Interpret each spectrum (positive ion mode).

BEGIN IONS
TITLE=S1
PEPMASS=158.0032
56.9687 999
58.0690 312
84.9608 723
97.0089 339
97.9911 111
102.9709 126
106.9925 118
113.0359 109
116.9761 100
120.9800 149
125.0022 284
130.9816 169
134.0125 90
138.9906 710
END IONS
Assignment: Probably not a sample metabolite as such: calcium adduct ion, CaC8H6O+. (p = 0.54). RT = 0.5 min

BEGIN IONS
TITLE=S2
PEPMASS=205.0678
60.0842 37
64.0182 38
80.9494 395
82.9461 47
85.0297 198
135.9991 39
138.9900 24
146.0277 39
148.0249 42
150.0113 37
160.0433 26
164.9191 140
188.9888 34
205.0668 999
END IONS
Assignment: Composition C6H14NaO6+; not identified further. A better scan would help confirm this. RT = 0.8 min

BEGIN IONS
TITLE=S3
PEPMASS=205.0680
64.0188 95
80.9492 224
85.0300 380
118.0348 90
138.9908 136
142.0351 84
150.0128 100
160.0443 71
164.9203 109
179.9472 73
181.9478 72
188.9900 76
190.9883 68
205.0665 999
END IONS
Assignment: Composition C6H14NaO6+; not identified further. A better scan would help confirm this. RT = 0.8 min

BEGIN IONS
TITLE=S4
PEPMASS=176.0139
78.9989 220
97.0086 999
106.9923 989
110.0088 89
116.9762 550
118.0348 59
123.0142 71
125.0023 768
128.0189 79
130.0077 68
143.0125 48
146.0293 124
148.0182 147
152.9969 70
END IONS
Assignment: Probably not a sample metabolite as such: calcium adduct ion, CaC8H8O2+. (p = 0.65). RT = 1.0 min

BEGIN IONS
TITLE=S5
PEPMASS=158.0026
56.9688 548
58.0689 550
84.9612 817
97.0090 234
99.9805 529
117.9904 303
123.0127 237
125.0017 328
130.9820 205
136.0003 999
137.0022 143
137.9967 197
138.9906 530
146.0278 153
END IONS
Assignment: Precursor loses HF to 137.9967. No formula scored well. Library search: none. RT = 1.0 min

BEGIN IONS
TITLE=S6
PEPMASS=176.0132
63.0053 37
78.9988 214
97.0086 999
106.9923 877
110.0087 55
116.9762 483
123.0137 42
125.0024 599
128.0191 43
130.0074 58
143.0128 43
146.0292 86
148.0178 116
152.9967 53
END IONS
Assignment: Probably not a sample metabolite as such: calcium adduct ion, CaC8H8O2+. (p = 0.65). RT = 1.0 min

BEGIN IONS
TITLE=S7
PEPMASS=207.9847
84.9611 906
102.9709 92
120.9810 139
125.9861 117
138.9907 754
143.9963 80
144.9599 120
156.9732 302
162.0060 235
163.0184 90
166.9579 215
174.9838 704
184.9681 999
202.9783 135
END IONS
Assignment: Reads as inorganic or metal-containing ion. (p = 0.80). RT = 1.9 min

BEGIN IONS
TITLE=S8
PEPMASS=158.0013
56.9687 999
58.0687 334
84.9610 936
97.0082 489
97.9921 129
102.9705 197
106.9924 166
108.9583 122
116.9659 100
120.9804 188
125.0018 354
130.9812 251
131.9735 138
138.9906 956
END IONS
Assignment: Probably not a sample metabolite as such: calcium adduct ion, CaC6H7ONa+. A better scan would help confirm this. (p = 0.73). RT = 2.1 min

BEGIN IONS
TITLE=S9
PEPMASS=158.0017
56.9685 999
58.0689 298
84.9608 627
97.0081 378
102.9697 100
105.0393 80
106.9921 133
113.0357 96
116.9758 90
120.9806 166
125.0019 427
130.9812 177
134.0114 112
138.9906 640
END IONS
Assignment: Probably not a sample metabolite as such: calcium adduct ion, CaC6H4N3+. (p = 0.68). RT = 2.2 min

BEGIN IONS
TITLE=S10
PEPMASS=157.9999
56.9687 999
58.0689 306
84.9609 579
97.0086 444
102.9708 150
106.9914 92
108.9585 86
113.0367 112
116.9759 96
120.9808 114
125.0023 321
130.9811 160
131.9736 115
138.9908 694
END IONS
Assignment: Probably not a sample metabolite as such: calcium adduct ion, CaC6H7ONa+. (p = 0.85). RT = 2.2 min

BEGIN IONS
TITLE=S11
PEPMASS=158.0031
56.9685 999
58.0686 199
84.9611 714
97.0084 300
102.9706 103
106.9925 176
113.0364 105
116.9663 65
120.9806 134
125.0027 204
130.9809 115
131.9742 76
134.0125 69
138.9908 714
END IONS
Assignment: Probably not a sample metabolite as such: calcium adduct ion, CaC8H6O+. (p = 0.54). RT = 2.4 min

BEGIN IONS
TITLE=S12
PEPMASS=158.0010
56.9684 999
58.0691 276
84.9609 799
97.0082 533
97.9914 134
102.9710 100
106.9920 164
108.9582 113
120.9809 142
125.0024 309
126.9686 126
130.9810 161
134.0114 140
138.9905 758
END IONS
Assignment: Probably not a sample metabolite as such: calcium adduct ion, CaC6H7ONa+. (p = 0.85). RT = 2.5 min

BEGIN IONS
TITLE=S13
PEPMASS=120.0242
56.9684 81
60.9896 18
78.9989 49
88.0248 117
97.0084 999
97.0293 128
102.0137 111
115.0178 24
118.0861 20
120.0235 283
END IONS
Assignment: Precursor loses H2O to 102.0137. No formula scored well. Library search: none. RT = 2.8 min

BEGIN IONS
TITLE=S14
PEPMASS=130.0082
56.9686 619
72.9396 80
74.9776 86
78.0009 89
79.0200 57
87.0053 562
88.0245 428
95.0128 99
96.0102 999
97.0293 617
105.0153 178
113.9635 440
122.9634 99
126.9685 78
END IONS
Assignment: Small ions: 97.0293 C5H5O2+. No formula scored well. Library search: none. RT = 3.0 min

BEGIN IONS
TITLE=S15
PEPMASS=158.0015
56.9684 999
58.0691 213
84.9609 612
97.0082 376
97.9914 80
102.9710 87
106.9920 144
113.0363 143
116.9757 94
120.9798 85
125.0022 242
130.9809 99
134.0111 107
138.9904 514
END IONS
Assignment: Probably not a sample metabolite as such: calcium adduct ion, CaC6H4N3+. (p = 0.68). RT = 4.1 min

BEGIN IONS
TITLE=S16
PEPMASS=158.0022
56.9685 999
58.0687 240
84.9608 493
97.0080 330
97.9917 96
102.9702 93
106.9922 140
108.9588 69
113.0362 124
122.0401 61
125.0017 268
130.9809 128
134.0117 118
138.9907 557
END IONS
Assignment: Probably not a sample metabolite as such: calcium adduct ion, CaC8H6O+. (p = 0.54). RT = 4.1 min

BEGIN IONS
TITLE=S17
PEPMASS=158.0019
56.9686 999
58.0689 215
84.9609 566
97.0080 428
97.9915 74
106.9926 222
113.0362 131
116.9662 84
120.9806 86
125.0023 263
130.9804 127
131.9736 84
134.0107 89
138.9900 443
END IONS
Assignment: Probably not a sample metabolite as such: calcium adduct ion, CaC8H6O+. (p = 0.54). RT = 4.2 min

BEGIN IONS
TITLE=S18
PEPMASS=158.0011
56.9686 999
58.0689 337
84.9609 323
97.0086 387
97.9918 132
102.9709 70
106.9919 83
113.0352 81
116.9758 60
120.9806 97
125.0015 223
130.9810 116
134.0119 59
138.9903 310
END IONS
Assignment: Probably not a sample metabolite as such: calcium adduct ion, CaC6H4N3+. (p = 0.68). RT = 4.3 min

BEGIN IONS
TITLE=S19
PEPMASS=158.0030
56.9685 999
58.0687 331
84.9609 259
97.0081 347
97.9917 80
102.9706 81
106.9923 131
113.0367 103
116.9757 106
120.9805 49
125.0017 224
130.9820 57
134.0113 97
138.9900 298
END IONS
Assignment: Probably not a sample metabolite as such: calcium adduct ion, CaC8H6O+. (p = 0.54). RT = 4.3 min

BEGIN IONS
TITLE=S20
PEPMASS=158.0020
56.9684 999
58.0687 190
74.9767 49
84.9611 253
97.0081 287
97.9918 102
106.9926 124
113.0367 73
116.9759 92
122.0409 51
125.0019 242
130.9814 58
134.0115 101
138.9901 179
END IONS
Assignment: Probably not a sample metabolite as such: calcium adduct ion, CaC6H4N3+. (p = 0.68). RT = 4.4 min

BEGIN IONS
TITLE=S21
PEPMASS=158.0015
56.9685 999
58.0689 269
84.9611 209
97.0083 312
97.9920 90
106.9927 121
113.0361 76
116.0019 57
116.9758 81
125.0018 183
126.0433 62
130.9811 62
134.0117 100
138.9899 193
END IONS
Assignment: Probably not a sample metabolite as such: calcium adduct ion, CaC6H4N3+. (p = 0.68). RT = 4.5 min

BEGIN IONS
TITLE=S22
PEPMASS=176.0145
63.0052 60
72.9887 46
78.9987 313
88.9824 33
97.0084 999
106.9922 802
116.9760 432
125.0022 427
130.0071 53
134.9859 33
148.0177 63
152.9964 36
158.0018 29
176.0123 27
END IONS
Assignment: Probably not a sample metabolite as such: calcium adduct ion, CaC8H8O2+. (p = 0.65). RT = 4.8 min

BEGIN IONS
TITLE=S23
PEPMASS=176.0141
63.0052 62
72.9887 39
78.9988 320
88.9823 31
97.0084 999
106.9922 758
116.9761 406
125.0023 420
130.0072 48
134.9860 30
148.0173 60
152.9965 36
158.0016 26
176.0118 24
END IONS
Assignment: Probably not a sample metabolite as such: calcium adduct ion, CaC8H8O2+. (p = 0.65). RT = 4.9 min

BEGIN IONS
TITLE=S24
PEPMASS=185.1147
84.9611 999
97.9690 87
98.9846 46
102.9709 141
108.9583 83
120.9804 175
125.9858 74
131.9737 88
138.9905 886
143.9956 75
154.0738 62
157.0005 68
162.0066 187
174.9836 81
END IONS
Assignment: Best ion formula, uncertain: C10H17O3+. This spectrum alone may not be enough to confirm it. Much of the strong signal is not assigned to this ion. RT = 5.5 min

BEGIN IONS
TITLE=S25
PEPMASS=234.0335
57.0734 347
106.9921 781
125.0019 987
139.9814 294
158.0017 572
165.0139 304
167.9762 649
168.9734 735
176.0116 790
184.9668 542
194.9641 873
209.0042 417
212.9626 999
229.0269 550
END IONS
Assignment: No formula scored well. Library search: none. RT = 5.6 min

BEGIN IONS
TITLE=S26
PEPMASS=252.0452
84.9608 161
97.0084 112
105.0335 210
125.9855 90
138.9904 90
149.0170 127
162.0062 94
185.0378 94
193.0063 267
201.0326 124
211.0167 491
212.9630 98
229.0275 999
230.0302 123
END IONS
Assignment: Reads as metal adduct ion. (p = 0.55). RT = 5.7 min

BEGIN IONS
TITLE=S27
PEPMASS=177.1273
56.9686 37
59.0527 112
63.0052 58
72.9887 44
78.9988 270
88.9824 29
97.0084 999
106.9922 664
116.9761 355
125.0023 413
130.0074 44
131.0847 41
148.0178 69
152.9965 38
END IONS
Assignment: Best ion formula, uncertain: C12H17O+. This spectrum alone may not be enough to confirm it. Much of the strong signal is not assigned to this ion. RT = 5.9 min

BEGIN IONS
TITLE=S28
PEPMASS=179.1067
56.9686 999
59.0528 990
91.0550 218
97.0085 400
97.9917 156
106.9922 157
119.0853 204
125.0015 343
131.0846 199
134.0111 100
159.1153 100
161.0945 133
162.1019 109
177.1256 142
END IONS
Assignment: Likely formula C11H14O2 ([M+H]+, ion C11H15O2+). Much of the strong signal is not assigned to this ion. RT = 6.0 min

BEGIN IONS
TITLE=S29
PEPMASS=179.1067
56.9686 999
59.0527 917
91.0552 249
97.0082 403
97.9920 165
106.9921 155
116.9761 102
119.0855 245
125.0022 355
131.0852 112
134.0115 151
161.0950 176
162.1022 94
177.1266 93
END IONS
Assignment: Likely formula C11H14O2 ([M+H]+, ion C11H15O2+). Much of the strong signal is not assigned to this ion. RT = 6.0 min

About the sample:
Sample origin: Taonia atomaria
MS platform: LCMS-qTOF
Study design: Surface metabolites of the brown alga Taonia atomaria were extracted by a brief methanol dip as part of the EMBRC-France EMPREINTES project.
Preparation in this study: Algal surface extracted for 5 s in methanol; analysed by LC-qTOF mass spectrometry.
Material: algal surface extract
Extract: methanol, 5 s surface dip
Dataset: Taonia atomaria EMPREINTES project
Tags: Seaweed Surface Metabolomics
MassIVE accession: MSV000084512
